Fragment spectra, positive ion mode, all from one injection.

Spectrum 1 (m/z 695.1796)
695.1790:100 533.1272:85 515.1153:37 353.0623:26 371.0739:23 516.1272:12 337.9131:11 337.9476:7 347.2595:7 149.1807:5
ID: Precursor loses C6H10O5 to 533.1272, C6H12O6 to 515.1153, C12H20O10 to 371.0739. Assigned ions: 533.1272 C23H26NaO13+, 515.1153 C23H24NaO12+, 371.0739 C17H16NaO8+. Best ion formula, uncertain: C29H36NaO18+. Eluted at 120 s.

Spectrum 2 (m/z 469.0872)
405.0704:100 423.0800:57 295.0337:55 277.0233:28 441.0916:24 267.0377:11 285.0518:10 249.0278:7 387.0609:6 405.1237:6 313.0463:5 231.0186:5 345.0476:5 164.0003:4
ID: Precursor loses CO to 441.0916, CH2O2 + H2O to 405.0704. Eluted at 123 s.

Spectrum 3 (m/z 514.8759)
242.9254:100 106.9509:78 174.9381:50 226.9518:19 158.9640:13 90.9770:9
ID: Likely inorganic or metal-containing ion. Eluted at 106 s.

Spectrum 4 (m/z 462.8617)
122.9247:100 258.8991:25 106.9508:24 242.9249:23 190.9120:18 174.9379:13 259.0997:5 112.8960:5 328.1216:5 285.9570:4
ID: Likely inorganic or metal-containing ion. Eluted at 108 s.

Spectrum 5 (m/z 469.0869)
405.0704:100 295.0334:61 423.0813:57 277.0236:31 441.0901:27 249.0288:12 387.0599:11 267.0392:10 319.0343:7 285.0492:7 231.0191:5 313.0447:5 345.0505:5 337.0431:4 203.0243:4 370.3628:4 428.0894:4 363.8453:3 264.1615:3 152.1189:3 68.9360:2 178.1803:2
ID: Precursor loses CH2O2 to 423.0813, CH2O2 + H2O to 405.0704. Eluted at 122 s.

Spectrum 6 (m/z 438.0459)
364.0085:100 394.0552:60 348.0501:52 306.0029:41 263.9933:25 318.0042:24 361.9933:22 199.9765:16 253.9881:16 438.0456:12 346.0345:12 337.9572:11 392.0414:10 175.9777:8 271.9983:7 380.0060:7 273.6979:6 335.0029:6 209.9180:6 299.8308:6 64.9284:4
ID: Precursor loses CO2 to 394.0552, CH2O2 to 392.0414, C5H8O4 to 306.0029. Ranked ion formulas (unconfirmed): C13H16N3O12S+ (85% of fragment height). Eluted at 114 s.

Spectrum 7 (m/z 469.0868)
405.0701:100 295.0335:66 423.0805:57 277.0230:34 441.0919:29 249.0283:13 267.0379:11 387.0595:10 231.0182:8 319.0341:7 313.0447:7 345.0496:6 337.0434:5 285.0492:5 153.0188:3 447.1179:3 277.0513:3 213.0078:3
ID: Precursor loses CO to 441.0919, CH2O2 to 423.0805, CH2O2 + H2O to 405.0701. Eluted at 118 s.

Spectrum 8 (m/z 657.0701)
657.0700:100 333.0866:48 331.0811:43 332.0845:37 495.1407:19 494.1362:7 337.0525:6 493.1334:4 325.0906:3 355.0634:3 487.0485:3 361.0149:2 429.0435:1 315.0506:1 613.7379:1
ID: C27H22NaO18+; most likely C27H22O18 as [M+Na]+. No structure assigned. A better scan would help confirm this. Eluted at 118 s.
Ranked candidates for C27H22O18 [M+Na]+: O=C(OC(C(=O)CO)C1OC(=O)c2cc(O)c(O)c(O)c2-c2c(cc(O)c(O)c2O)C(=O)OCC1O)c1cc(O)c(O)c(O)c1, p=0.06 | O=CC1OC(=O)c2cc(O)c(O)c(O)c2-c2c(cc(O)c(O)c2O)C(=O)OC1C(O)C(O)COC(=O)c1cc(O)c(O)c(O)c1, p=0.03 | O=CC1OC(=O)c2cc(O)c(O)c(O)c2-c2c(cc(O)c(O)c2O)C(=O)OC1C(OC(=O)c1cc(O)c(O)c(O)c1)C(O)CO, p=0.03 | other, p=0.88

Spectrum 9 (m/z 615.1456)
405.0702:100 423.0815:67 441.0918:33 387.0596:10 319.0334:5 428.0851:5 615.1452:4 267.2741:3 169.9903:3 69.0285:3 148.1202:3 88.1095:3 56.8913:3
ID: Ranked ion formulas (unconfirmed): C28H27N2O14+ (75% of fragment height). Eluted at 116 s.

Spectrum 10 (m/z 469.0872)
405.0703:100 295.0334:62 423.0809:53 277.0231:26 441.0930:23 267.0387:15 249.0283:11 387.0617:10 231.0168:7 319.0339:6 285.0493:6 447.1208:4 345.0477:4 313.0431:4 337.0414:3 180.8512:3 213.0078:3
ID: Precursor loses CO to 441.0930, CH2O2 to 423.0809, CH2O2 + H2O to 405.0703. Eluted at 123 s.

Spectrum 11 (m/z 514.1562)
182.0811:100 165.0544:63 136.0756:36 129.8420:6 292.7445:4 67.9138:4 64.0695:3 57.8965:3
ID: Ranked ion formulas (unconfirmed): C22H28NO13+ (71% of fragment height). The first would be C22H24O13 as [M+NH4]+. Assuming C22H28NO13+: fragments: 182.0811 C9H12NO3+, 165.0544 C9H9O3+. Eluted at 117 s.

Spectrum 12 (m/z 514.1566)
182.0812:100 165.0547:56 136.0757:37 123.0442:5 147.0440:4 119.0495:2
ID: Ranked ion formulas (unconfirmed): C22H28NO13+ (100% of fragment height). The first would be C22H24O13 as [M+NH4]+. Assuming C22H28NO13+: fragments: 182.0812 C9H12NO3+, 165.0547 C9H9O3+, 123.0442 C7H7O2+. Eluted at 134 s.

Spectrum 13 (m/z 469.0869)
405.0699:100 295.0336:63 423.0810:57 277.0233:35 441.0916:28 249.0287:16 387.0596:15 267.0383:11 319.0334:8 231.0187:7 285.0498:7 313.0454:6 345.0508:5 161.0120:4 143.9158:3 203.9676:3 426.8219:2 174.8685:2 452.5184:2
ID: Precursor loses CO to 441.0916, CH2O2 to 423.0810. Eluted at 121 s.

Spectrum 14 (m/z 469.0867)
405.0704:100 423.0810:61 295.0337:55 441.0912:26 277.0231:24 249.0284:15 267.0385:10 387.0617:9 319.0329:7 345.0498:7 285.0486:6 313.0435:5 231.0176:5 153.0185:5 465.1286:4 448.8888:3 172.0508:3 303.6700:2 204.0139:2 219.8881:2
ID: Precursor loses CO to 441.0912, CH2O2 to 423.0810, CH2O2 + H2O to 405.0704. Eluted at 119 s.

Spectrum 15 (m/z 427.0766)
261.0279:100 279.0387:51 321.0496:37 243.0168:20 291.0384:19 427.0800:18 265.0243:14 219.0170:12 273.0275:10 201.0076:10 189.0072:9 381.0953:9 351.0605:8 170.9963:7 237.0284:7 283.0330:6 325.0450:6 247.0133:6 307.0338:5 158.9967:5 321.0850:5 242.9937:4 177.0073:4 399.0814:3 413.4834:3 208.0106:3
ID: Precursor loses C6H10O5 to 265.0243. Ranked ion formulas (unconfirmed): C12H19N4O11S+ (89% of fragment height). Eluted at 111 s.

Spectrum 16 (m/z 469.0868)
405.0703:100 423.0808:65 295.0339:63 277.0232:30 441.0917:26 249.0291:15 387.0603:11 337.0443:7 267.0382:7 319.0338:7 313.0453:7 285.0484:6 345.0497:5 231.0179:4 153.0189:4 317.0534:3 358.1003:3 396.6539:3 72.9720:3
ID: Precursor loses CO to 441.0917, CH2O2 to 423.0808, CH2O2 + H2O to 405.0703. Eluted at 120 s.

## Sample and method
Source: Loropetalum chinense
MS platform: Orbitrap Fusion
Study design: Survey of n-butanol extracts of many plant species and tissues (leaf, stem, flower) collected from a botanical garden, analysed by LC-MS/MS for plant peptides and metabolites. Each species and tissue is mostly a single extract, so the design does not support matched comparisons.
Material: leaf
Setting: botanical garden, adult live plants
Dataset: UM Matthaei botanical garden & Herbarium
